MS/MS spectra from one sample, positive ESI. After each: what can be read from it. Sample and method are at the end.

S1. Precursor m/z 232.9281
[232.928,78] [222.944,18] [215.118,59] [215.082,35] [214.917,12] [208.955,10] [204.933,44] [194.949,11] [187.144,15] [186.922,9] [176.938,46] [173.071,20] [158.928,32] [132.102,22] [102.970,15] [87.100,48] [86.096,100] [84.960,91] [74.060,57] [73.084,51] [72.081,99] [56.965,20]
Reads as inorganic or metal-containing ion. This scan alone may not settle the call. Estimated probability 0.78. Elutes at 57 s.

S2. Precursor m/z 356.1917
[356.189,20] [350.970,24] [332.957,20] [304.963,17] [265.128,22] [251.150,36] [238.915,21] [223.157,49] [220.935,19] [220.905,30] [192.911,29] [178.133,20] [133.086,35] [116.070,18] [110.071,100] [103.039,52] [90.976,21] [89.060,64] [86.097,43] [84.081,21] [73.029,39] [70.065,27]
Likely formula C15H25N5O5 ([M+H]+, ion C15H26N5O5+). Class: Polypeptides. Estimated probability 0.90. Elutes at 57 s.
Annotated peaks: 70.065 = C4H8N+; 73.029 = C3H5O2+; 84.081 = C5H10N+; 86.097 = C5H12N+; 89.060 = C4H9O2+; 103.039 = C4H7O3+; 110.071 = C5H8N3+; 116.070 = C5H10NO2+; 178.133 = C10H16N3+ (C5H10N2O5 lost); 223.157 = C13H21NO2+•; 251.150 = C12H19N4O2+ (C3H7NO3 lost); 356.189 = C15H26N5O5+ (precursor)

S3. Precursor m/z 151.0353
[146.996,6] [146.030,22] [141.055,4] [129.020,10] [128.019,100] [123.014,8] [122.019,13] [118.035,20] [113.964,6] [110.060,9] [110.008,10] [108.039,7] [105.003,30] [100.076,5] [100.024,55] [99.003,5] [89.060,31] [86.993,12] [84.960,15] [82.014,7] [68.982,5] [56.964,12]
Probably not a sample metabolite as such: magnesium adduct ion, MgC5H7N2O2+. Estimated probability 0.79. Elutes at 58 s.

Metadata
Sample origin: Homo sapiens
Acquired on: Q Exactive
Study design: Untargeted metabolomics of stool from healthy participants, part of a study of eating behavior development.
Clinical group: healthy
Extract: ethanol-water (9:1)
Method: C18 RP-UHPLC, Q Exactive, positive mode
Material: stool
Dataset: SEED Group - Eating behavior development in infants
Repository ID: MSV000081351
